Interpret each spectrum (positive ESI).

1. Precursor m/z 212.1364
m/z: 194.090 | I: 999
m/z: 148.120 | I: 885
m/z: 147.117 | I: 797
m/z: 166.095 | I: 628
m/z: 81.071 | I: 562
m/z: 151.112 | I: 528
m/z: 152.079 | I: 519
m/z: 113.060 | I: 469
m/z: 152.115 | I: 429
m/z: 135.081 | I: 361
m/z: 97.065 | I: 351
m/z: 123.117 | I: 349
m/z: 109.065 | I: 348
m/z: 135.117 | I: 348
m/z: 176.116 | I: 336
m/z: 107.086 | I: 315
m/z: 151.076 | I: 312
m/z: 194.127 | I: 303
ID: Composition C12H19O3+; not identified further. What was isolated is the M+1 isotope of that ion. Observed at 12.7 min.

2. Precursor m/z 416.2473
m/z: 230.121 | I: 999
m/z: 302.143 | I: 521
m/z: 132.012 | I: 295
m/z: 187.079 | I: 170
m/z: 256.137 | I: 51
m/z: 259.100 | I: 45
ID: Formula candidates: C21H38NO5S+ 0.84. The first would be C21H37NO5S as [M+H]+. Under C21H38NO5S+: fragment formulas: 302.143 C14H24NO4S+, 259.100 C12H19O4S+, 256.137 C13H22NO2S+, 230.121 C11H20NO2S+, 187.079 C9H15O2S+, 132.012 C4H6NO2S+. Observed at 12.7 min.

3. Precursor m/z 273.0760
m/z: 123.045 | I: 999 (C7H7O2+ (C8H6O3 lost))
m/z: 273.077 | I: 636 (C15H13O5+ (precursor))
m/z: 179.034 | I: 625 (C9H7O4+ (C6H6O lost))
m/z: 255.065 | I: 421
m/z: 107.050 | I: 362 (C7H7O+ (C8H6O4 lost))
m/z: 151.039 | I: 337 (C8H7O3+ (C7H6O2 lost))
m/z: 123.081 | I: 256
m/z: 195.139 | I: 224
m/z: 227.070 | I: 181 (C14H11O3+ (CH2O2 lost))
m/z: 95.050 | I: 149 (C6H7O+ (C9H6O4 lost))
m/z: 153.019 | I: 129 (C7H5O4+ (C8H8O lost))
m/z: 219.139 | I: 121
m/z: 149.133 | I: 118
m/z: 95.086 | I: 112
m/z: 81.071 | I: 109
m/z: 109.102 | I: 106
m/z: 237.149 | I: 91
m/z: 177.128 | I: 91
ID: Tentatively BIDD:ER0071, O=C1c2c(O)cc(O)cc2OCC1c1ccc(O)cc1 or a related isomer (C15H12O5, [M+H]+). Observed at 12.7 min.
Ranked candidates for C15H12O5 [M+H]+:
  BIDD:ER0071, O=C1c2c(O)cc(O)cc2OCC1c1ccc(O)cc1: 0.34
  6-Hydroxydihydrodaidzein, O=C1c2cc(O)c(O)cc2OCC1c1ccc(O)cc1: 0.19
  6,7-dihydroxy-3-(4-hydroxyphenyl)-3,4-dihydrochromen-2-one, O=C1Oc2cc(O)c(O)cc2CC1c1ccc(O)cc1: 0.09
  7,8-dihydroxy-3-(4-hydroxyphenyl)-3,4-dihydrochromen-2-one, O=C1Oc2c(ccc(O)c2O)CC1c1ccc(O)cc1: 0.07
  8-Hydroxydihydrodaidzein, O=C1c2ccc(O)c(O)c2OCC1c1ccc(O)cc1: 0.07
  not listed: 0.24

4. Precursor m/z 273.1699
m/z: 123.044 | I: 999 (C7H7O2+ (C7H18O3 lost))
m/z: 179.034 | I: 617
m/z: 255.065 | I: 416
m/z: 107.050 | I: 366 (C7H7O+ (C7H18O4 lost))
m/z: 151.039 | I: 340
m/z: 123.081 | I: 257 (C8H11O+ (C6H14O4 lost))
m/z: 195.138 | I: 209 (C12H19O2+ (C2H6O3 lost))
m/z: 219.139 | I: 150 (C14H19O2+ (3 H2O lost))
m/z: 237.148 | I: 147 (C14H21O3+ (2 H2O lost))
m/z: 227.070 | I: 110
m/z: 153.019 | I: 109
m/z: 109.102 | I: 106 (C8H13+ (C6H12O5 lost))
m/z: 149.133 | I: 102 (C11H17+ (C3H8O5 lost))
m/z: 95.086 | I: 99 (C7H11+ (C7H14O5 lost))
m/z: 95.050 | I: 97 (C6H7O+ (C8H18O4 lost))
m/z: 81.071 | I: 89 (C6H9+ (C8H16O5 lost))
m/z: 121.102 | I: 88 (C9H13+ (C5H12O5 lost))
m/z: 153.128 | I: 87 (C10H17O+ (C4H8O4 lost))
ID: Likely formula C14H24O5 ([M+H]+, ion C14H25O5+). Observed at 12.7 min.

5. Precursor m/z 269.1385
m/z: 153.055 | I: 999 (C8H9O3+ (C6H12O2 lost))
m/z: 123.081 | I: 608 (C8H11O+ (C6H10O4 lost))
m/z: 95.086 | I: 321 (C7H11+ (C7H10O5 lost))
m/z: 81.071 | I: 312 (C6H9+ (C8H12O5 lost))
m/z: 109.102 | I: 288 (C8H13+ (C6H8O5 lost))
m/z: 107.086 | I: 228 (C8H11+ (C6H10O5 lost))
m/z: 121.102 | I: 210 (C9H13+ (C5H8O5 lost))
m/z: 165.091 | I: 193 (C10H13O2+ (C4H8O3 lost))
m/z: 233.154 | I: 190
m/z: 97.065 | I: 169 (C6H9O+ (C8H12O4 lost))
m/z: 187.149 | I: 165
m/z: 211.097 | I: 163 (C11H15O4+ (C3H6O lost))
m/z: 111.045 | I: 163 (C6H7O2+ (C8H14O3 lost))
m/z: 93.070 | I: 161 (C7H9+ (C7H12O5 lost))
m/z: 205.159 | I: 161
m/z: 111.081 | I: 156 (C7H11O+ (C7H10O4 lost))
m/z: 191.108 | I: 147 (C12H15O2+ (C2H6O3 lost))
m/z: 69.071 | I: 146 (C5H9+)
ID: Likely formula C14H20O5 ([M+H]+, ion C14H21O5+). Observed at 12.7 min.

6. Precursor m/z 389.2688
m/z: 132.045 | I: 999
m/z: 353.248 | I: 502 (C24H33O2+ (2 H2O lost))
m/z: 371.259 | I: 266 (C24H35O3+ (H2O lost))
m/z: 335.238 | I: 210 (C24H31O+ (3 H2O lost))
m/z: 93.055 | I: 196 (C3H9O3+)
m/z: 159.117 | I: 154 (C12H15+)
m/z: 95.086 | I: 152 (C7H11+)
m/z: 121.102 | I: 138 (C9H13+)
m/z: 251.082 | I: 135
m/z: 175.112 | I: 135 (C12H15O+)
m/z: 147.117 | I: 135 (C11H15+)
m/z: 297.124 | I: 131
m/z: 81.071 | I: 128 (C6H9+)
m/z: 157.102 | I: 127 (C12H13+)
m/z: 109.065 | I: 120 (C7H9O+)
m/z: 109.102 | I: 118 (C8H13+)
m/z: 145.102 | I: 105 (C11H13+)
m/z: 106.066 | I: 102
ID: Composition C24H37O4+; not identified further. Observed at 12.7 min.
Ranked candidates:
  3beta-Hydroxy-7-oxochol-5-en-24-oic Acid, CC(CCC(=O)O)C1CCC2C3C(=O)C=C4CC(O)CCC4(C)C3CCC12C as [M+H]+: 0.12
  3,6-Diketocholanic acid, CC(CCC(=O)O)C1CCC2C3CC(=O)C4CC(=O)CCC4(C)C3CCC12C as [M+H]+: 0.05
  CC(CCC(=O)O)C1CCC2C3C(=O)C(O)C4CC(O)CCC4(C)C3CCC12C as [M+H-H2O]+: 0.05
  3beta-Hydroxy-11-oxo-5beta-chol-8-en-24-oic Acid, CC(CCC(=O)O)C1CCC2C3=C(C(=O)CC21C)C1(C)CCC(O)CC1CC3 as [M+H]+: 0.04
  not listed: 0.74

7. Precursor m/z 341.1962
m/z: 323.259 | I: 999
m/z: 109.065 | I: 508 (C7H9O+)
m/z: 95.086 | I: 456 (C7H11+)
m/z: 109.102 | I: 404 (C8H13+)
m/z: 81.071 | I: 340 (C6H9+)
m/z: 121.102 | I: 336 (C9H13+)
m/z: 323.185 | I: 330 (C18H27O5+ (H2O lost))
m/z: 305.248 | I: 306
m/z: 277.181 | I: 303 (C17H25O3+ (CH2O2 + H2O lost))
m/z: 123.117 | I: 299 (C9H15+)
m/z: 305.176 | I: 276 (C18H25O4+ (2 H2O lost))
m/z: 182.118 | I: 252
m/z: 149.133 | I: 232 (C11H17+ (C7H12O6 lost))
m/z: 107.086 | I: 223 (C8H11+)
m/z: 287.165 | I: 222 (C18H23O3+ (3 H2O lost))
m/z: 111.081 | I: 220 (C7H11O+)
m/z: 217.195 | I: 210 (C16H25+ (C2H4O6 lost))
m/z: 235.206 | I: 204 (C16H27O+ (C2H2O5 lost))
ID: Ion formula probably C18H29O6+. Observed at 12.7 min.

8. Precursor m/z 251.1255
m/z: 251.126 | I: 999 (C12H20NaO4+ (precursor))
m/z: 99.045 | I: 424 (C5H7O2+ (C7H13NaO2 lost))
m/z: 187.112 | I: 402
m/z: 145.102 | I: 384 (C11H13+ (CH7NaO4 lost))
m/z: 95.086 | I: 322 (C7H11+ (C5H9NaO4 lost))
m/z: 81.071 | I: 276 (C6H9+ (C6H11NaO4 lost))
m/z: 173.096 | I: 271 (C12H13O+ (H7NaO3 lost))
m/z: 187.149 | I: 268
m/z: 107.086 | I: 246 (C8H11+ (C4H9NaO4 lost))
m/z: 105.070 | I: 244 (C8H9+ (C4H11NaO4 lost))
m/z: 233.154 | I: 242
m/z: 109.102 | I: 242 (C8H13+ (C4H7NaO4 lost))
m/z: 93.071 | I: 236 (C7H9+ (C5H11NaO4 lost))
m/z: 215.107 | I: 224
m/z: 205.159 | I: 222
m/z: 191.107 | I: 218 (C12H15O2+ (H5NaO2 lost))
m/z: 159.117 | I: 216 (C12H15+ (H5NaO4 lost))
m/z: 205.123 | I: 209
ID: Likely formula C12H20O4 ([M+Na]+, ion C12H20NaO4+). Observed at 12.7 min.

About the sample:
Organism or sample type: Mus musculus
Acquired on: Q-Exactive
Study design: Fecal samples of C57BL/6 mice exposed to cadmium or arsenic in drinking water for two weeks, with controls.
Sample metadata: time: 2 weeks exposure; method: nanoLC Q-Exactive positive DDA; medium: drinking water; material: feces; strain: C57BL/6
Data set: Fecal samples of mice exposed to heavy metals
